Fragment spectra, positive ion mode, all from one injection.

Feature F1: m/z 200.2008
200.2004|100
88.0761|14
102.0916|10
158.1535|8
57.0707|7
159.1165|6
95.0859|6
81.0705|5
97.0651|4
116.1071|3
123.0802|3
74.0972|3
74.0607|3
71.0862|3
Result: Main product ions: 158.1535 C9H20NO+, 102.0916 C5H12NO+, 88.0761 C4H10NO+. Ion C12H26NO+, likely [M+H]+ of C12H25NO; structure open. Estimated probability 0.85. RT 718 s.
Possible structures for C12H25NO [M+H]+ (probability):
- Dodecanamide, CCCCCCCCCCCC(N)=O, p=0.46
- something else, p=0.54

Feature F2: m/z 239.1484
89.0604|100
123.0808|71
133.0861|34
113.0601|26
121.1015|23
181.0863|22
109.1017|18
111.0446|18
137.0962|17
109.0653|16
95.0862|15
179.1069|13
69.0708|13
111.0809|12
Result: Peaks explained: 113.0601 C6H9O2+, 111.0446 C6H7O2+, 109.1017 C8H13+, 109.0653 C7H9O+, 95.0862 C7H11+, 89.0604 C4H9O2+. Tentatively pentaethylene glycol, OCCOCCOCCOCCOCCO (C10H22O6, [M+H]+). Estimated probability 0.57. RT 719 s.
Possible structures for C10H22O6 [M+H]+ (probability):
- pentaethylene glycol, OCCOCCOCCOCCOCCO, p=0.57
- something else, p=0.43

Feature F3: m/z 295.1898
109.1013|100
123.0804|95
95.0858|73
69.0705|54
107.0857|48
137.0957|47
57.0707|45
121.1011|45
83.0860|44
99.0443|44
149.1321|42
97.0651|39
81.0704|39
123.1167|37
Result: Fragment formulas: 109.1013 C8H13+, 107.0857 C8H11+, 95.0858 C7H11+, 83.0860 C6H11+, 69.0705 C5H9+, 57.0707 C4H9+. Ion C17H27O4+, likely [M+H]+ of C17H26O4; structure open. Estimated probability 0.87. RT 722 s.

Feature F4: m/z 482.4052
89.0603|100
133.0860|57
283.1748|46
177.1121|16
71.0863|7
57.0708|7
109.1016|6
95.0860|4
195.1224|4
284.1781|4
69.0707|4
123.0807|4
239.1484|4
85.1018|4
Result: Assigned ions: 283.1748 C12H27O7+, 71.0863 C5H11+, 57.0708 C4H9+. Ion C25H56NO7+, likely [M+NH4]+ of C25H52O7; structure open. Estimated probability 0.85. RT 724 s.
Possible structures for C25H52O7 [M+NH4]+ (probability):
- CCCCCCCCCCCCCOCCOCCOCCOCCOCCOCCO, p=0.13
- CCCCCCCCCCCC(C)OCCOCCOCCOCCOCCOCCO (in silico), p=0.07
- something else, p=0.80

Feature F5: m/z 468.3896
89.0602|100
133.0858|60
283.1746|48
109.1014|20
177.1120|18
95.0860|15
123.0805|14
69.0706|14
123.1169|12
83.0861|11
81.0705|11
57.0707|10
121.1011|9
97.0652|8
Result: Small ions: 89.0602 C4H9O2+, 83.0861 C6H11+, 69.0706 C5H9+. RT 727 s.

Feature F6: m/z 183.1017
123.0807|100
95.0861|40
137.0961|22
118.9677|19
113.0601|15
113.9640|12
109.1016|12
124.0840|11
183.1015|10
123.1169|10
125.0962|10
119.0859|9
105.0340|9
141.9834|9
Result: Fragments: 125.0962 C8H13O+, 113.0601 C6H9O2+, 109.1016 C8H13+, 95.0861 C7H11+. Ion C10H15O3+, likely [M+H]+ of C10H14O3; structure open. Estimated probability 0.84. RT 728 s.

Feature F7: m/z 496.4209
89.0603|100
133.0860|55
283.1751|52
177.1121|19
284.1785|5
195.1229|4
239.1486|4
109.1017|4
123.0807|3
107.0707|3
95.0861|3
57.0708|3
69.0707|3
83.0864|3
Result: Ion formula probably C26H58NO7+. Estimated probability 0.67. RT 731 s.
Possible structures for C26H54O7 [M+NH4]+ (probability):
- 3,6,9,12,15,18-Hexaoxadotriacontan-1-ol, CCCCCCCCCCCCCCOCCOCCOCCOCCOCCOCCO, p=0.41
- something else, p=0.59

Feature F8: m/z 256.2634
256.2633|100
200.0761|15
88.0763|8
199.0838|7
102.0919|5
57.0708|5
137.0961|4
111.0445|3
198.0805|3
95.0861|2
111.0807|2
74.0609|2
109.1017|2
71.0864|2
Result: Ion C16H34NO+, likely [M+H]+ of C16H33NO; structure open. This scan alone may not settle the call. Estimated probability 0.88. RT 731 s.
Possible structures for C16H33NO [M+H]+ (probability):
- Palmitamide, CCCCCCCCCCCCCCCC(N)=O, p=0.15
- something else, p=0.85

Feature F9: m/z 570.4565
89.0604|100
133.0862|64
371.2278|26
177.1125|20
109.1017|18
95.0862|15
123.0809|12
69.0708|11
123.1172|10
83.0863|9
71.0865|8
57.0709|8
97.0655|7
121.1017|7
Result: Ion formula probably C29H64NO9+. This scan alone may not settle the call. Estimated probability 0.68. RT 744 s.
Possible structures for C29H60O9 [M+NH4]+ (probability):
- CCCCCCCCCCCCCOCCOCCOCCOCCOCCOCCOCCOCCO, p=0.23
- CC(C)CCCCCCCCCCOCCOCCOCCOCCOCCOCCOCCOCCO, p=0.04
- something else, p=0.73

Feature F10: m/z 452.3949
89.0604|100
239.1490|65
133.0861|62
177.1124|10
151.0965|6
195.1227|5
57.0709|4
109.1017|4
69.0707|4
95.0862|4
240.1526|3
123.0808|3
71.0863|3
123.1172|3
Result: Peaks explained: 239.1490 C10H23O6+, 151.0965 C6H15O4+. Likely CCCCCCCCCCCCCCOCCOCCOCCOCCOCCO or a close isomer (C24H50O6, [M+NH4]+). Class: Organooxygen compounds. Estimated probability 0.74. RT 748 s.
Possible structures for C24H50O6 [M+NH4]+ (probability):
- CCCCCCCCCCCCCCOCCOCCOCCOCCOCCO, p=0.74
- something else, p=0.26

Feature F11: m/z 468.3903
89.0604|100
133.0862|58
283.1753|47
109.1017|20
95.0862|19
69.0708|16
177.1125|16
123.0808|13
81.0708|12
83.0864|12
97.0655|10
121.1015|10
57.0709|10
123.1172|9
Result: Small ions: 89.0604 C4H9O2+, 81.0708 C6H9+, 69.0708 C5H9+. RT 749 s.

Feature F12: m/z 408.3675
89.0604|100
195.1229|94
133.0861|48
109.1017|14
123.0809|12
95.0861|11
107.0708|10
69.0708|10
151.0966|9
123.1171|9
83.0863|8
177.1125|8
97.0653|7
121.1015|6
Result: Fragments: 195.1229 C8H19O5+, 109.1017 C8H13+, 95.0861 C7H11+. [M+NH4]+ of C22H46O5; a weak lead is 2-[2-[2-(2-tetradecoxyethoxy)ethoxy]ethoxy]ethanol, CCCCCCCCCCCCCCOCCOCCOCCOCCO or something close to it. Class: Organooxygen compounds. Estimated probability 0.59. RT 751 s.
Possible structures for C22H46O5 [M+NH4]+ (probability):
- 2-[2-[2-(2-tetradecoxyethoxy)ethoxy]ethoxy]ethanol, CCCCCCCCCCCCCCOCCOCCOCCOCCO, p=0.59
- something else, p=0.41

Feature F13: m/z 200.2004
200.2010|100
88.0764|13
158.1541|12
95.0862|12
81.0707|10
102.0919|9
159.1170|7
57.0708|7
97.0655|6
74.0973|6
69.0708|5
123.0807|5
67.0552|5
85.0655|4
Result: Fragment formulas: 158.1541 C9H20NO+, 95.0862 C7H11+, 88.0764 C4H10NO+, 81.0707 C6H9+. Ion C12H26NO+, likely [M+H]+ of C12H25NO; structure open. Estimated probability 0.79. RT 751 s.

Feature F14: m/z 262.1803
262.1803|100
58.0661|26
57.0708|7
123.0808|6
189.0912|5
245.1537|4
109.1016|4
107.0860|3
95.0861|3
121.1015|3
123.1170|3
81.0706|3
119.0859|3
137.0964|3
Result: Peaks explained: 245.1537 C16H21O2+, 189.0912 C12H13O2+, 58.0661 C3H8N+, 57.0708 C4H9+. Ion formula probably C16H24NO2+. Estimated probability 0.57. RT 754 s.

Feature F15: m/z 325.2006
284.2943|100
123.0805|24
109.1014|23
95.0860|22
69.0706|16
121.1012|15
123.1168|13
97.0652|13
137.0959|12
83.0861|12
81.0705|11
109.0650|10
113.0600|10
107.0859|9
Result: Small ions: 83.0861 C6H11+, 69.0706 C5H9+. RT 756 s.

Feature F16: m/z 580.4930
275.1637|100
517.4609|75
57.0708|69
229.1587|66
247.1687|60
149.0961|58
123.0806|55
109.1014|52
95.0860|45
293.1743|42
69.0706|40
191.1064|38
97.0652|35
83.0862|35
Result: Assigned ions: 517.4609 C34H61O3+, 275.1637 C17H23O3+. Ion C35H66NO5+, likely [M+NH4]+ of C35H62O5; structure open. Estimated probability 0.88. RT 756 s.

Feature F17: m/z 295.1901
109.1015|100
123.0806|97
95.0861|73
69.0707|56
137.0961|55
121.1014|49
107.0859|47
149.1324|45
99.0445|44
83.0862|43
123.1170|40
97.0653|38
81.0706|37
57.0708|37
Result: Peaks explained: 109.1015 C8H13+, 95.0861 C7H11+. Ion C17H27O4+, likely [M+H]+ of C17H26O4; structure open. Estimated probability 0.88. RT 757 s.

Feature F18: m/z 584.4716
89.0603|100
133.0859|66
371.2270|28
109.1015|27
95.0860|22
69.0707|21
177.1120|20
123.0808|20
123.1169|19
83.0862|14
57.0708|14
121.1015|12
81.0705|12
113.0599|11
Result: Small ions: 89.0603 C4H9O2+, 83.0862 C6H11+, 69.0707 C5H9+. RT 757 s.

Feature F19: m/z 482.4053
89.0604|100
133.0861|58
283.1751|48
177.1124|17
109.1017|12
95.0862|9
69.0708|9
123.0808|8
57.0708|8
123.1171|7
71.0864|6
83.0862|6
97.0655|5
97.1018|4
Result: Fragment formulas: 283.1751 C12H27O7+, 109.1017 C8H13+. Ion C25H56NO7+, likely [M+NH4]+ of C25H52O7; structure open. Estimated probability 0.85. RT 757 s.
Possible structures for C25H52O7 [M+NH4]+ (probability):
- CCCCCCCCCCCCCOCCOCCOCCOCCOCCOCCO, p=0.13
- CCCCCCCCCCCC(C)OCCOCCOCCOCCOCCOCCO (in silico), p=0.07
- something else, p=0.80

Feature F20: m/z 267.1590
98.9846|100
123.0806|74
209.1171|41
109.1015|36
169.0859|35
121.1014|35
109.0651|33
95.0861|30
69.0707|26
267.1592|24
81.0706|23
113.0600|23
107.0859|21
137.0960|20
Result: Peaks explained: 209.1171 C12H17O3+, 109.1015 C8H13+. The ion is C15H23O4+. Estimated probability 0.99. RT 764 s.

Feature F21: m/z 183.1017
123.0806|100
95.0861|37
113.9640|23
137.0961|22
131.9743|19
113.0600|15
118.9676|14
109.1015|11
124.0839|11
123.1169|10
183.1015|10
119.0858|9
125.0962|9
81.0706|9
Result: Main product ions: 113.0600 C6H9O2+, 109.1015 C8H13+, 95.0861 C7H11+. Ion C10H15O3+, likely [M+H]+ of C10H14O3; structure open. Estimated probability 0.84. RT 764 s.

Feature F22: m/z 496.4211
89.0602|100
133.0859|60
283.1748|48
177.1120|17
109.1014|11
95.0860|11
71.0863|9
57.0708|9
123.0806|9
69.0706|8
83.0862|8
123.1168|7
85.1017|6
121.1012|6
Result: Peaks explained: 283.1748 C12H27O7+, 109.1014 C8H13+, 95.0860 C7H11+, 71.0863 C5H11+. Ion formula probably C26H58NO7+. Estimated probability 0.67. RT 765 s.
Possible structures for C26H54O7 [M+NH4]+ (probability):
- 3,6,9,12,15,18-Hexaoxadotriacontan-1-ol, CCCCCCCCCCCCCCOCCOCCOCCOCCOCCOCCO, p=0.41
- something else, p=0.59

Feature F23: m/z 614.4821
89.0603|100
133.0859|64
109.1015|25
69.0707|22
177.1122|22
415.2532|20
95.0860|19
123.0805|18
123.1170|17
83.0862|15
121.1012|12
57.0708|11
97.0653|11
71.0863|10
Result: Peaks explained: 415.2532 C18H39O10+, 177.1122 C8H17O4+, 109.1015 C8H13+, 95.0860 C7H11+, 89.0603 C4H9O2+, 69.0707 C5H9+. [M+NH4]+ of C31H64O10; a weak lead is CCCCCCCCCCCCCOCCOCCOCCOCCOCCOCCOCCOCCOCCO or something close to it. Estimated probability 0.51. RT 765 s.
Possible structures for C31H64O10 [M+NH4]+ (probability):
- CCCCCCCCCCCCCOCCOCCOCCOCCOCCOCCOCCOCCOCCO, p=0.51
- something else, p=0.49

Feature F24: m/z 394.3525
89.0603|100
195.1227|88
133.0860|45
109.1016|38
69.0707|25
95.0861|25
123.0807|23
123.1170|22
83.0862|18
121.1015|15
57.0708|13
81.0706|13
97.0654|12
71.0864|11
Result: Ion C21H48NO5+, likely [M+NH4]+ of C21H44O5; structure open. Class: Organooxygen compounds. This scan alone may not settle the call. Estimated probability 0.87. RT 766 s.
Possible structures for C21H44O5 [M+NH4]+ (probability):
- 2-[2-[2-(2-tridecoxyethoxy)ethoxy]ethoxy]ethanol, CCCCCCCCCCCCCOCCOCCOCCOCCO, p=0.10
- 2-[2-[2-(2-tridecan-7-yloxyethoxy)ethoxy]ethoxy]ethanol, CCCCCCC(CCCCCC)OCCOCCOCCOCCO, p=0.05
- CCCCCCCCCCCC(C)OCCOCCOCCOCCO (in silico), p=0.04
- something else, p=0.81

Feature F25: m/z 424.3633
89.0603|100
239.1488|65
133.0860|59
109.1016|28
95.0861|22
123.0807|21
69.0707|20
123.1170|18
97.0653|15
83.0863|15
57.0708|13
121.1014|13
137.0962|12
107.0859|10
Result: Peaks explained: 239.1488 C10H23O6+, 109.1016 C8H13+, 95.0861 C7H11+, 69.0707 C5H9+. Likely Laureth-5, CCCCCCCCCCCCOCCOCCOCCOCCOCCO or a close isomer (C22H46O6, [M+NH4]+). Class: Organooxygen compounds. Estimated probability 0.72. RT 767 s.
Possible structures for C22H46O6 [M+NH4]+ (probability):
- Laureth-5, CCCCCCCCCCCCOCCOCCOCCOCCOCCO, p=0.18
- CCCCCCCCCCC(C)OCCOCCOCCOCCOCCO, p=0.08
- CCCCCCCCCC(CC)OCCOCCOCCOCCOCCO, p=0.05
- something else, p=0.69

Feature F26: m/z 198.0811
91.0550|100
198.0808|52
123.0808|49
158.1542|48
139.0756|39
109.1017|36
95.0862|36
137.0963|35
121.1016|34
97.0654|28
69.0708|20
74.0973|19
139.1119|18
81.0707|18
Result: Ion C7H12N5S+, likely [M+H]+ of C7H11N5S; structure open. Class: Triazines. This scan alone may not settle the call. Estimated probability 0.82. RT 769 s.
Possible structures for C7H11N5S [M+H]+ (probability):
- 2-N-cyclopropyl-6-methylsulfanyl-1,3,5-triazine-2,4-diamine, CSc1nc(N)nc(NC2CC2)n1, p=0.10
- 6-methylsulfanyl-2-N-prop-2-enyl-1,3,5-triazine-2,4-diamine, C=CCNc1nc(N)nc(SC)n1, p=0.08
- something else, p=0.82

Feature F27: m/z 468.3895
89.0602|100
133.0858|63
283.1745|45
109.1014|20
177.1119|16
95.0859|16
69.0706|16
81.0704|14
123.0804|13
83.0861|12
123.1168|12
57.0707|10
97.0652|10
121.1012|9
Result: Fragments: 283.1745 C12H27O7+, 109.1014 C8H13+, 95.0859 C7H11+, 83.0861 C6H11+, 81.0704 C6H9+, 69.0706 C5H9+. Ion C24H54NO7+, likely [M+NH4]+ of C24H50O7; structure open. Estimated probability 0.71. RT 771 s.
Possible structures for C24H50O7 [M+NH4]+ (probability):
- Hexaethylene glycol monododecyl ether, CCCCCCCCCCCCOCCOCCOCCOCCOCCOCCO, p=0.30
- something else, p=0.70

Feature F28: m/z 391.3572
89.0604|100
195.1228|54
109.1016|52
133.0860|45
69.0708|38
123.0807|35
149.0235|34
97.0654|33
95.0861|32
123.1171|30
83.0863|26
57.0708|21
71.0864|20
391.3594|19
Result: Ion formula probably C21H47N2O4+. Another ion of the same compound would help confirm this. Estimated probability 0.59. RT 774 s.

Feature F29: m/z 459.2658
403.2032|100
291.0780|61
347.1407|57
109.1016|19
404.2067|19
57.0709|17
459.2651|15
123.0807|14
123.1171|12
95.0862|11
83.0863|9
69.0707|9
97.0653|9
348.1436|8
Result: Formula candidates: C29H35N2O3+, score 0.31. Precursor loses C4H8 to 403.2032. Small ions: 83.0863 C6H11+, 69.0707 C5H9+, 57.0709 C4H9+. RT 776 s.

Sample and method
Listed for the study as a whole: Synechococcus, environmental samples
MS platform: Q Exactive
Method: Pos mode, MS2
Data set: Dissolved organic matter and algal extract Interlab Study 2021
